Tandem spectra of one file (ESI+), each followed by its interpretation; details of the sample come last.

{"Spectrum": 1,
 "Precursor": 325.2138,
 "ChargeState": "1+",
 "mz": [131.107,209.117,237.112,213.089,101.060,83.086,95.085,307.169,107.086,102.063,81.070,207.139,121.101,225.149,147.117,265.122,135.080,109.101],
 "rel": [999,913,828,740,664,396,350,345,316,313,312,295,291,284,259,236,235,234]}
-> Small ions: 147.117 C11H15+, 135.080 C9H11O+, 131.107 C7H15O2+, 121.101 C9H13+, 109.101 C8H13+, 107.086 C8H11+, 101.060 C5H9O2+, 95.085 C7H11+, 83.086 C6H11+, 81.070 C6H9+. RT 10.2 min.

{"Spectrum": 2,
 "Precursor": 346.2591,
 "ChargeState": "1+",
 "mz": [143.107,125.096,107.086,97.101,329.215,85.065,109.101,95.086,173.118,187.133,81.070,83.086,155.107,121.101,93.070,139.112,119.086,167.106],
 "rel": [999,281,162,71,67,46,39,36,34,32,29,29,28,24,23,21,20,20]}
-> Ion C18H36NO5+, likely [M+NH4]+ of C18H32O5; structure open. RT 10.1 min.
Peaks: 85.065: C5H9O+; 97.101: C7H13+; 107.086: C8H11+; 125.096: C8H13O+; 143.107: C8H15O2+

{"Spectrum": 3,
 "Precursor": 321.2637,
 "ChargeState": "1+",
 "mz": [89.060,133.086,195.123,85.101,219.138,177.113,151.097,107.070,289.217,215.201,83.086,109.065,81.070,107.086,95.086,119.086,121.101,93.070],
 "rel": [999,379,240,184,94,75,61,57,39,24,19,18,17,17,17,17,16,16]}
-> [M+H]+ of C17H36O5; a weak lead is 2-[2-[2-(2-nonoxyethoxy)ethoxy]ethoxy]ethanol, CCCCCCCCCOCCOCCOCCOCCO or something close to it. Likely class: Organooxygen compounds. RT 10.1 min.
Chance of each structure for C17H36O5 [M+H]+: 0.20 2-[2-[2-(2-nonoxyethoxy)ethoxy]ethoxy]ethanol, CCCCCCCCCOCCOCCOCCOCCO; 0.80 other
Peaks: 85.101: C6H13+; 107.070: C4H11O3+; 151.097: C6H15O4+; 195.123: C8H19O5+

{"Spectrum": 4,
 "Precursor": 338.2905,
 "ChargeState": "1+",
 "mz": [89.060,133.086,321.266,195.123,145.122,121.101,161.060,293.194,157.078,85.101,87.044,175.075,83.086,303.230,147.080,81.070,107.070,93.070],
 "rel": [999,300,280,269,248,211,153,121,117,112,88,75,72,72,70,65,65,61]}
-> Small ions: 133.086 C6H13O3+, 121.101 C9H13+, 107.070 C4H11O3+, 93.070 C7H9+, 89.060 C4H9O2+, 87.044 C4H7O2+, 85.101 C6H13+, 83.086 C6H11+, 81.070 C6H9+. Commonly read as 133.086 (polyethylene glycol unit), 89.060 (polyethylene glycol unit), though other structures fit. RT 10.1 min.

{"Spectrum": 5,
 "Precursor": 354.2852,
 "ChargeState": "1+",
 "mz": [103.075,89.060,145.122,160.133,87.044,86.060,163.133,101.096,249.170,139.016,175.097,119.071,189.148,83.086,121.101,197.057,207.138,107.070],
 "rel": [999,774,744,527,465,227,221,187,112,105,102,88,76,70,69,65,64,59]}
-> Best ion formula, uncertain: C17H40NO6+. RT 10.0 min.
Peaks: 83.086: C6H11+; 87.044: C4H7O2+; 89.060: C4H9O2+; 101.096: C6H13O+; 103.075: C5H11O2+; 107.070: C4H11O3+; 119.071: C5H11O3+; 121.101: C9H13+; 145.122: C8H17O2+; 160.133: C8H18NO2+; 163.133: C8H19O3+; 175.097: C8H15O4+; 189.148: C10H21O3+

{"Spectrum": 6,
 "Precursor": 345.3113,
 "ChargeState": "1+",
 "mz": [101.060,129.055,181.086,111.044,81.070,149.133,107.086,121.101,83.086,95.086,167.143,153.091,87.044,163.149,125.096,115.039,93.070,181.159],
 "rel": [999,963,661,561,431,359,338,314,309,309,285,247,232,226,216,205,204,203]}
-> Best ion formula, uncertain: C19H41N2O3+. This ion alone may not settle the call. RT 10.1 min.
Peaks: 81.070: C6H9+; 83.086: C6H11+; 87.044: C4H7O2+; 93.070: C7H9+; 95.086: C7H11+; 101.060: C5H9O2+; 107.086: C8H11+; 111.044: C6H7O2+; 115.039: C5H7O3+; 121.101: C9H13+; 125.096: C8H13O+; 129.055: C6H9O3+; 149.133: C11H17+; 153.091: C9H13O2+; 163.149: C12H19+; 167.143: C11H19O+; 181.159: C12H21O+

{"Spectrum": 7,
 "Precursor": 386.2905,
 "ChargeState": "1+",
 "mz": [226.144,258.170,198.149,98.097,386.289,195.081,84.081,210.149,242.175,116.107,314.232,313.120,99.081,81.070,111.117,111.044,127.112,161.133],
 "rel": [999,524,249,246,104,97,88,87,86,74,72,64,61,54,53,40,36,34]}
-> Ion C21H40NO5+, likely [M+H]+ of C21H39NO5; structure open. RT 10.2 min.
Peaks: 81.070: C6H9+; 84.081: C5H10N+; 98.097: C6H12N+; 99.081: C6H11O+; 111.044: C6H7O2+; 111.117: C8H15+; 116.107: C6H14NO+; 198.149: C11H20NO2+; 210.149: C12H20NO2+; 226.144: C12H20NO3+; 242.175: C13H24NO3+; 258.170: C13H24NO4+; 314.232: C17H32NO4+ (loss of C4H8O); 386.289: C21H40NO5+ precursor

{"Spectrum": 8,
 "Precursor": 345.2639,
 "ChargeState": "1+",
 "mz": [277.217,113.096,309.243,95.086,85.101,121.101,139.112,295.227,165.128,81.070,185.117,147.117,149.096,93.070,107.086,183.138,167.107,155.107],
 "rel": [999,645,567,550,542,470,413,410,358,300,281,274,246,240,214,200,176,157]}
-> Tentatively the lipid FA 18:1;O3 methyl ester (C19H36O5, [M+H]+). RT 10.2 min.
Peaks: 81.070: C6H9+; 85.101: C6H13+; 93.070: C7H9+; 95.086: C7H11+; 107.086: C8H11+; 113.096: C7H13O+; 121.101: C9H13+; 139.112: C9H15O+; 147.117: C11H15+; 149.096: C10H13O+; 155.107: C9H15O2+; 165.128: C11H17O+; 167.107: C10H15O2+; 183.138: C11H19O2+; 185.117: C10H17O3+; 277.217: C18H29O2+ (loss of CH8O3); 295.227: C18H31O3+ (loss of CH6O2); 309.243: C19H33O3+ (loss of 2 H2O)

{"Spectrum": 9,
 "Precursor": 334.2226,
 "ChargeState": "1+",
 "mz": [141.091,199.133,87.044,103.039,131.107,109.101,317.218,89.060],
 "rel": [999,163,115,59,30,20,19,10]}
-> Best ion formula, uncertain: C16H32NO6+. A better scan would help confirm this. RT 10.1 min.
Peaks: 87.044: C4H7O2+; 103.039: C4H7O3+; 141.091: C8H13O2+; 199.133: C11H19O3+

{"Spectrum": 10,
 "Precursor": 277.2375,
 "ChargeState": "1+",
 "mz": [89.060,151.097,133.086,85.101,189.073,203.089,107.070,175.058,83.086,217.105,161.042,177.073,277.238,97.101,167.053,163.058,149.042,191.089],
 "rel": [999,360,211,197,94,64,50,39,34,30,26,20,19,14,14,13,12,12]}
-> Likely 2-[2-(2-nonoxyethoxy)ethoxy]ethanol, CCCCCCCCCOCCOCCOCCO (C15H32O4, [M+H]+). Likely class: Organooxygen compounds. RT 10.1 min.
Chance of each structure for C15H32O4 [M+H]+: 0.73 2-[2-(2-nonoxyethoxy)ethoxy]ethanol, CCCCCCCCCOCCOCCOCCO; 0.03 2-[2-[2-(2-methyloctoxy)ethoxy]ethoxy]ethanol, CCCCCCC(C)COCCOCCOCCO; 0.24 other
Peaks: 85.101: C6H13+ from *CCCCCC; 107.070: C4H11O3+ from *OCCOCCO; 151.097: C6H15O4+ from *OCCOCCOCCO; 277.238: C15H33O4+ precursor

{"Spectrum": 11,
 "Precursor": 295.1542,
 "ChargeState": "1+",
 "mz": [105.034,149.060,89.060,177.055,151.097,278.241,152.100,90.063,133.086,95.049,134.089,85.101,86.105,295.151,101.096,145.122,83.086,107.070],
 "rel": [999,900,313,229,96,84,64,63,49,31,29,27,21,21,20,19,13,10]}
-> [M+H]+ of C16H22O5; a weak lead is 2-(2-butoxyethoxy)ethyl 2-oxo-2-phenylacetate, CCCCOCCOCCOC(=O)C(=O)c1ccccc1 or something close to it. Likely class: Benzene and substituted derivatives. RT 10.1 min.
Chance of each structure for C16H22O5 [M+H]+: 0.35 2-(2-butoxyethoxy)ethyl 2-oxo-2-phenylacetate, CCCCOCCOCCOC(=O)C(=O)c1ccccc1; 0.65 other
Peaks: 89.060: C4H9O2+; 105.034: C7H5O+; 133.086: C6H13O3+; 149.060: C9H9O2+; 151.097: C6H15O4+; 177.055: C10H9O3+; 295.151: C16H23O5+ precursor

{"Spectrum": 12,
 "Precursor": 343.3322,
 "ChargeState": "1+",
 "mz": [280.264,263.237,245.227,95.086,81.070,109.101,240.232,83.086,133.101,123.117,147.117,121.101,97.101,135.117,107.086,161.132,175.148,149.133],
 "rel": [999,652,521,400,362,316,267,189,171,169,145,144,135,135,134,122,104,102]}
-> Small ions: 135.117 C10H15+, 133.101 C10H13+, 123.117 C9H15+, 121.101 C9H13+, 109.101 C8H13+, 107.086 C8H11+, 97.101 C7H13+, 95.086 C7H11+, 83.086 C6H11+, 81.070 C6H9+. Tentative formulas, best first: C20H43N2O2+, score 0.43. RT 10.2 min.

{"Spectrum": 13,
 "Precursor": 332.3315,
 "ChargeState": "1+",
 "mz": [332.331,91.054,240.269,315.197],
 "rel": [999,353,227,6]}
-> [M]+ of C23H42N; a weak lead is Benzyl-dimethyl-tetradecylammonium, CCCCCCCCCCCCCC[N+](C)(C)Cc1ccccc1 or something close to it. Likely class: Benzene and substituted derivatives. RT 10.2 min.
Chance of each structure for C23H42N [M]+: 0.32 Benzyl-dimethyl-tetradecylammonium, CCCCCCCCCCCCCC[N+](C)(C)Cc1ccccc1; 0.68 other
Peaks: 91.054: C7H7+; 240.269: C16H34N+ (loss of C7H8); 332.331: C23H42N+ precursor

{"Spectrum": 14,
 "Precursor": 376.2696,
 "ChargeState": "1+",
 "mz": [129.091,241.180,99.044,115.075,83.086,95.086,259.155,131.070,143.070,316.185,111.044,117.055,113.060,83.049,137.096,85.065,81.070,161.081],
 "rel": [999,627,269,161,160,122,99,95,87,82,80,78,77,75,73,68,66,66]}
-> Ion C19H38NO6+, likely [M+NH4]+ of C19H34O6; structure open. RT 10.3 min.
Peaks: 81.070: C6H9+; 83.049: C5H7O+; 83.086: C6H11+; 85.065: C5H9O+; 95.086: C7H11+; 99.044: C5H7O2+; 111.044: C6H7O2+; 113.060: C6H9O2+; 115.075: C6H11O2+; 117.055: C5H9O3+; 129.091: C7H13O2+; 131.070: C6H11O3+; 137.096: C9H13O+; 143.070: C7H11O3+; 161.081: C7H13O4+; 241.180: C14H25O3+; 259.155: C13H23O5+

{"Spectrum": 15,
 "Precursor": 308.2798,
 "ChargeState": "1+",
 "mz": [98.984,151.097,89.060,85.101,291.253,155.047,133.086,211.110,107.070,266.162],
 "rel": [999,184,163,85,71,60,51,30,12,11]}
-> Ion C16H38NO4+, likely [M+NH4]+ of C16H34O4; structure open. Some main peaks are unassigned, so the spectrum may be mixed. RT 10.3 min.

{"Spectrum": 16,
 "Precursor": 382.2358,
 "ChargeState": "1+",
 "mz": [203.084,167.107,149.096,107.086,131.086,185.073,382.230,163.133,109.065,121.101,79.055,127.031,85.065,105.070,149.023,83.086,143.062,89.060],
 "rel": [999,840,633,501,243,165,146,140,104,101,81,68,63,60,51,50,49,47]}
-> Small ions: 167.107 C10H15O2+, 163.133 C8H19O3+, 149.096 C10H13O+, 131.086 C10H11+, 121.101 C9H13+, 109.065 C7H9O+, 107.086 C8H11+, 105.070 C8H9+, 85.065 C5H9O+, 79.055 C6H7+. Tentative formulas, best first: C17H37NO6P+, score 0.15. RT 10.3 min.

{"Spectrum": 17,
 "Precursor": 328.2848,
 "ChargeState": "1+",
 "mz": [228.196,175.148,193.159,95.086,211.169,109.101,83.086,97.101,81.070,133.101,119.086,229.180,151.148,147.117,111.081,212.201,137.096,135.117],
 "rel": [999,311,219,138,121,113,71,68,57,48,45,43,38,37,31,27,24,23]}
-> Composition C19H38NO3+; not identified further. A better scan would help confirm this. RT 10.3 min.
Peaks: 81.070: C6H9+; 83.086: C6H11+; 95.086: C7H11+; 97.101: C7H13+; 109.101: C8H13+; 119.086: C9H11+; 133.101: C10H13+; 175.148: C13H19+; 211.169: C13H23O2+; 228.196: C13H26NO2+; 229.180: C13H25O3+ (loss of C6H13N)

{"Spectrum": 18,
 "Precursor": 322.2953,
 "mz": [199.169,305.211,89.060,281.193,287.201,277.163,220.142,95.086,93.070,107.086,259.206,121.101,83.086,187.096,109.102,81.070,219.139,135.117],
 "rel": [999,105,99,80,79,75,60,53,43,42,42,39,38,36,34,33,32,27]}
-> Small ions: 95.086 C7H11+, 89.060 C4H9O2+. RT 10.1 min.

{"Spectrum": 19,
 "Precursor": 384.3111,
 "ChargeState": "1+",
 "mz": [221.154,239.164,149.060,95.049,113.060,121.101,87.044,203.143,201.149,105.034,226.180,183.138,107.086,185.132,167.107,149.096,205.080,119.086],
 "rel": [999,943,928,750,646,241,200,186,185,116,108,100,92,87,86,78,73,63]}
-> Tentative formulas, best first: C22H42NO4+, score 0.81. Assuming C22H42NO4+: main product ions: 239.164 C14H23O3+, 226.180 C13H24NO2+, 203.143 C14H19O+, 201.149 C11H21O3+, 185.132 C14H17+, 183.138 C11H19O2+, 167.107 C10H15O2+, 149.096 C10H13O+, 149.060 C9H9O2+, 121.101 C9H13+, 119.086 C9H11+, 113.060 C6H9O2+, 107.086 C8H11+, 105.034 C7H5O+, 95.049 C6H7O+, 87.044 C4H7O2+. RT 10.2 min.

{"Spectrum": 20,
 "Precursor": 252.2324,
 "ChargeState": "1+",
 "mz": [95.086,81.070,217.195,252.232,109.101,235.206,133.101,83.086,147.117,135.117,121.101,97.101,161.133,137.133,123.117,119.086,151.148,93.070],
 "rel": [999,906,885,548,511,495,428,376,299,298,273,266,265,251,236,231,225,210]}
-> Tentatively the lipid FA 16:2 amide (C16H29NO, [M+H]+). RT 10.2 min.
Peaks: 81.070: C6H9+; 83.086: C6H11+; 93.070: C7H9+; 95.086: C7H11+; 97.101: C7H13+; 109.101: C8H13+; 119.086: C9H11+; 121.101: C9H13+; 123.117: C9H15+; 133.101: C10H13+; 135.117: C10H15+; 137.133: C10H17+; 151.148: C11H19+; 217.195: C16H25+ (loss of H2O + NH3); 235.206: C16H27O+ (loss of NH3); 252.232: C16H30NO+ precursor

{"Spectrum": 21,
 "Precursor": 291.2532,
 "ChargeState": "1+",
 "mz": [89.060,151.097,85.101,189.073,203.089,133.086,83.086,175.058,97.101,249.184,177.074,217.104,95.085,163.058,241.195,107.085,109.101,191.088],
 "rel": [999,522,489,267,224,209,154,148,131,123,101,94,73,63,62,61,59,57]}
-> Best ion formula, uncertain: C16H35O4+. A better scan would help confirm this. RT 10.3 min.
Peaks: 83.086: C6H11+; 85.101: C6H13+; 95.085: C7H11+; 97.101: C7H13+; 107.085: C8H11+; 109.101: C8H13+; 151.097: C6H15O4+

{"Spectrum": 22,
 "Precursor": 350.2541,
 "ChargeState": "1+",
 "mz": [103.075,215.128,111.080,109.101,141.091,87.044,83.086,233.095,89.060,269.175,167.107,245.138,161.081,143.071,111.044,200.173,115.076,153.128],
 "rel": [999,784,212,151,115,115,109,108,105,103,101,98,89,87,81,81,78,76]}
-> Best ion formula, uncertain: C17H36NO6+. RT 10.1 min.
Chance of each structure for C17H32O6 [M+NH4]+: 0.15 9-[2-(2-butoxyethoxy)ethoxy]-9-oxononanoic acid, CCCCOCCOCCOC(=O)CCCCCCCC(=O)O; 0.03 ditert-butyl nonanediperoxoate, CC(C)(C)OOC(=O)CCCCCCCC(=O)OOC(C)(C)C; 0.82 other
Peaks: 83.086: C6H11+; 87.044: C4H7O2+; 89.060: C4H9O2+; 103.075: C5H11O2+; 109.101: C8H13+; 111.044: C6H7O2+; 111.080: C7H11O+; 115.076: C6H11O2+; 141.091: C8H13O2+; 143.071: C7H11O3+; 153.128: C10H17O+; 161.081: C7H13O4+; 167.107: C10H15O2+; 269.175: C15H25O4+ (loss of C2H11NO2)

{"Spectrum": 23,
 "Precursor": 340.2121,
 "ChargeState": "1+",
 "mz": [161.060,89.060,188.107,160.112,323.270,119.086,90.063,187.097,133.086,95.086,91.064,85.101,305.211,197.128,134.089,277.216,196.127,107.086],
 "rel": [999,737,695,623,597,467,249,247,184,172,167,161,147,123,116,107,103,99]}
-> Best ion formula, uncertain: C18H30NO5+. RT 10.1 min.
Peaks: 85.101: C6H13+; 95.086: C7H11+; 107.086: C8H11+; 119.086: C9H11+; 160.112: C11H14N+; 161.060: C10H9O2+; 187.097: C9H15O4+

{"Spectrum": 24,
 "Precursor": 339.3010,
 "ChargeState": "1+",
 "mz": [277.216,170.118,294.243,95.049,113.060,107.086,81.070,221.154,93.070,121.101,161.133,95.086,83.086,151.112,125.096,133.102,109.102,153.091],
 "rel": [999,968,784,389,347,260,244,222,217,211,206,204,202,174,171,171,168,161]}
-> Losses from the precursor: C2H7N to 294.243. Tentative formulas, best first: C20H39N2O2+, score 0.53. Assuming C20H39N2O2+: fragment formulas: 294.243 C18H32NO2+, 170.118 C9H16NO2+, 161.133 C12H17+, 153.091 C9H13O2+, 151.112 C10H15O+, 133.102 C10H13+, 125.096 C8H13O+, 121.101 C9H13+, 113.060 C6H9O2+, 109.102 C8H13+, 107.086 C8H11+, 95.086 C7H11+, 95.049 C6H7O+, 93.070 C7H9+, 83.086 C6H11+, 81.070 C6H9+. RT 10.2 min.

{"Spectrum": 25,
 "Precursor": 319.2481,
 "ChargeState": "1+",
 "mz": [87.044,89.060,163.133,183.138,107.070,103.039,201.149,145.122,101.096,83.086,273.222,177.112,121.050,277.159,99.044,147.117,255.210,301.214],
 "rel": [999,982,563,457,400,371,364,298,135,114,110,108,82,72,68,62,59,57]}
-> Tentative formulas, best first: C17H35O5+, score 0.67. The first would be C17H34O5 as [M+H]+. Assuming C17H35O5+: peaks explained: 201.149 C11H21O3+, 163.133 C8H19O3+, 147.117 C11H15+, 145.122 C8H17O2+, 121.050 C4H9O4+, 107.070 C4H11O3+, 103.039 C4H7O3+, 101.096 C6H13O+, 99.044 C5H7O2+, 87.044 C4H7O2+, 83.086 C6H11+. RT 10.3 min.

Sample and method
Source given for the study: environmental samples
Mass spectrometer: Q Exactive
Study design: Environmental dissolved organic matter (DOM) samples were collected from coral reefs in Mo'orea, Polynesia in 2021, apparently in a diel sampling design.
Material: reef water dissolved organic matter
Setting: coral reef
Study: Moorea2021 Diel PearlJam Recharge
